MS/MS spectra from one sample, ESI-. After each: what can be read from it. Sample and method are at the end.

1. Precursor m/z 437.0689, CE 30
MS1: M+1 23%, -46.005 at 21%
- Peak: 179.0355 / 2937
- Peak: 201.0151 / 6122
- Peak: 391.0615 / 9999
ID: Losses from the precursor: CH2O2 to 391.0615. Tentative composition C17H18NaO12-. Another ion of the same compound would help confirm this. Estimated probability 0.61. Elutes at 150 s.

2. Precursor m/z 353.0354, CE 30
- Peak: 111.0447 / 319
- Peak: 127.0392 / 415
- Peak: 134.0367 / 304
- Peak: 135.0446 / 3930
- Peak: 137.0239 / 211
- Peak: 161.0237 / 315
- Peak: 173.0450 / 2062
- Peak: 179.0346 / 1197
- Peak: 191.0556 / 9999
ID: Ranked ion formulas (unconfirmed): C11H13O13- 0.48; C15H15O6P2- 0.41. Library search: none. The spectrum may be mixed. Elutes at 182 s.

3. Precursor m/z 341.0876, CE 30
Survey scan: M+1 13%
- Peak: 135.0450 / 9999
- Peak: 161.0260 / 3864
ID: Likely formula C15H18O9 ([M-H]-, ion C15H17O9-). Estimated probability 0.86. Elutes at 160 s.
Ranked candidates for C15H18O9 [M-H]-: Caffeic acid hexoside, O=C(C=Cc1ccc(O)c(O)c1)OC1OC(CO)C(O)C(O)C1O (11%); O=CC(OC(=O)C=Cc1ccc(O)c(O)c1)C(O)C(O)C(O)CO (4%); not listed (85%)

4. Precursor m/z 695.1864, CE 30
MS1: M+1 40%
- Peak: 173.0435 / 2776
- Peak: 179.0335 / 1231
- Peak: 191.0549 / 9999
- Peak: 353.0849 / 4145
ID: Likely formula C31H36O18 ([M-H]-, ion C31H35O18-). Estimated probability 0.78. Elutes at 185 s.

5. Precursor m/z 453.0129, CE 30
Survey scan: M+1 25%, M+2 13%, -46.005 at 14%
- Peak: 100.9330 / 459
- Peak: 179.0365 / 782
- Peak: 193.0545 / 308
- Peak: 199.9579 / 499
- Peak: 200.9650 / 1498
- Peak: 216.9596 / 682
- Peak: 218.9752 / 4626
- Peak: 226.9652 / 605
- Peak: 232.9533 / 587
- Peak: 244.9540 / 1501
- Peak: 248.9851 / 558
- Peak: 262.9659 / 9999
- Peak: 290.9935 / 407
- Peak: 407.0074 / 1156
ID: Likely inorganic or metal-containing ion. Estimated probability 0.80. Elutes at 183 s.

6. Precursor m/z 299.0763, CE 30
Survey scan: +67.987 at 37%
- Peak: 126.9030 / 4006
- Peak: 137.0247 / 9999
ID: Likely formula C13H16O8 ([M-H]-, ion C13H15O8-). This scan alone may not settle the call. Estimated probability 0.90. Elutes at 152 s.

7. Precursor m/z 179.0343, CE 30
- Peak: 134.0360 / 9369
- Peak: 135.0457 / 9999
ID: [M-H]- of C9H8O4, probably Caffeic acid, O=C(O)C=Cc1ccc(O)c(O)c1. Estimated probability 0.73. Elutes at 180 s.
Ranked candidates for C9H8O4 [M-H]-: Caffeic acid, O=C(O)C=Cc1ccc(O)c(O)c1 (73%); not listed (27%)

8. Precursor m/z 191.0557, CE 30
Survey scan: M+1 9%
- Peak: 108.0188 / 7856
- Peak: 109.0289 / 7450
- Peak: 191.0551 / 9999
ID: Tentative composition C7H11O6-. This scan alone may not settle the call. Elutes at 184 s.

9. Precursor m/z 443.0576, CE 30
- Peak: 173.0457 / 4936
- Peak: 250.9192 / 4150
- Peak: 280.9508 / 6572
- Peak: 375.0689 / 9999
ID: Tentative composition C19H16NaO11-. Another ion of the same compound would help confirm this. Estimated probability 0.51. Elutes at 175 s.

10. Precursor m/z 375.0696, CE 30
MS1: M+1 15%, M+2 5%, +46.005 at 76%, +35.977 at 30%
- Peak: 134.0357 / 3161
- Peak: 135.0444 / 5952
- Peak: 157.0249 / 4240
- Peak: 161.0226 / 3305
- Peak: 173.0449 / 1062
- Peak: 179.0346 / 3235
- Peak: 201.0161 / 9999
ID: Likely Chlorogenic Acid, O=C(C=Cc1ccc(O)c(O)c1)OC1CC(O)(C(=O)O)CC(O)C1O or a close isomer (C16H18O9, [M+Na-2H]-). Another ion of the same compound would help confirm this. Estimated probability 0.76. Elutes at 177 s.

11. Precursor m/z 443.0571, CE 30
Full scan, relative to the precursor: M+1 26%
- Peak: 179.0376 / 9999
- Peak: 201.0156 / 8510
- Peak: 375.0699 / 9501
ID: Tentative composition C19H16NaO11-. Another ion of the same compound would help confirm this. Estimated probability 0.59. Elutes at 165 s.

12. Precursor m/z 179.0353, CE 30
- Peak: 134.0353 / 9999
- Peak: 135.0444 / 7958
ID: Losses from the precursor: CO2 to 135.0444. The ion is C9H7O4-. May be an in-source fragment. Elutes at 177 s.

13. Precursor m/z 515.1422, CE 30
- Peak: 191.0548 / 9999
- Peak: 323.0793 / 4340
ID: The ion is C22H27O14-. Estimated probability 0.98. Elutes at 150 s.

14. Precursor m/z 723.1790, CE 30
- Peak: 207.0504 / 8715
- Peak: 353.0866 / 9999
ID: Likely formula C31H34O17 ([M+HCOO]-, ion C32H35O19-). This scan alone may not settle the call. Estimated probability 0.74. Elutes at 150 s.

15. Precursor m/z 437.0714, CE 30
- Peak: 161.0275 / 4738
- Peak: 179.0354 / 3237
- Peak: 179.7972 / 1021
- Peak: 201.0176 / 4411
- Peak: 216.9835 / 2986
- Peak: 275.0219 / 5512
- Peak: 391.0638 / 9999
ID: Losses from the precursor: CH2O2 to 391.0638. Tentative composition C17H18NaO12-. Another ion of the same compound would help confirm this. Estimated probability 0.88. The spectrum may be mixed. Elutes at 165 s.

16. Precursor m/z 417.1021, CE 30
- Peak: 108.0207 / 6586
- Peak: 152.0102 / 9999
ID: Tentative composition C17H21O12-. This scan alone may not settle the call. Elutes at 153 s.

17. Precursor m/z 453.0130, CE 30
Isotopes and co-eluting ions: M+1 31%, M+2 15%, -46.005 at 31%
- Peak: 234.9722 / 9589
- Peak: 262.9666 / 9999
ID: Likely inorganic or metal-containing ion. This scan alone may not settle the call. Estimated probability 0.78. Elutes at 162 s.

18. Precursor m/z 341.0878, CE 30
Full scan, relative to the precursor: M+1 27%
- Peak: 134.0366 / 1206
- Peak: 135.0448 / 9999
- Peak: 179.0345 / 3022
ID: Losses from the precursor: C6H10O5 to 179.0345. Likely Caffeic acid 3-glucoside, O=C(O)C=Cc1ccc(O)c(OC2OC(CO)C(O)C(O)C2O)c1 or a close isomer (C15H18O9, [M-H]-). Estimated probability 0.87. Elutes at 181 s.
Ranked candidates for C15H18O9 [M-H]-: Glucocaffeic acid, O=C(O)C=Cc1ccc(OC2OC(CO)C(O)C(O)C2O)c(O)c1 (10%); Caffeic acid hexoside, O=C(C=Cc1ccc(O)c(O)c1)OC1OC(CO)C(O)C(O)C1O (10%); Caffeic acid 3-glucoside, O=C(O)C=Cc1ccc(O)c(OC2OC(CO)C(O)C(O)C2O)c1 (6%); not listed (74%)

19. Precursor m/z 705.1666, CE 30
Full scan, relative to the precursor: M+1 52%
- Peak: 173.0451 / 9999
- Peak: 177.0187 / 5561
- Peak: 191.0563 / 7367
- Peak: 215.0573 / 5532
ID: Tentative composition C32H33O18-. Estimated probability 0.53. Elutes at 181 s.
Ranked candidates for C32H34O18 [M-H]-: O=C(OC1CC(O)(C(=O)O)CC(O)C1O)C1=Cc2cc(O)c(O)cc2C(c2ccc(O)c(O)c2)C1C(=O)OC1CC(O)(C(=O)O)CC(O)C1O (24%); not listed (76%)

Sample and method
Species: Ipomoea batatas
MS platform: Shimadzu LCMS-9030
Study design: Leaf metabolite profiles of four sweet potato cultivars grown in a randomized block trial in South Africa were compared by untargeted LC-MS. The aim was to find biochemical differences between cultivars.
Preparation in this study: Leaves ground in liquid nitrogen, extracted with 80% ice-cold methanol, sonicated, centrifuged, filtered (0.22 µm). Reversed-phase C18 UHPLC, Shimadzu LCMS-9030 qTOF, negative mode.
Run details: material: leaves; method: reversed-phase C18, negative mode, Shimadzu LCMS-9030 qTOF; strain: Atacama; extract: 80% methanol
Dataset: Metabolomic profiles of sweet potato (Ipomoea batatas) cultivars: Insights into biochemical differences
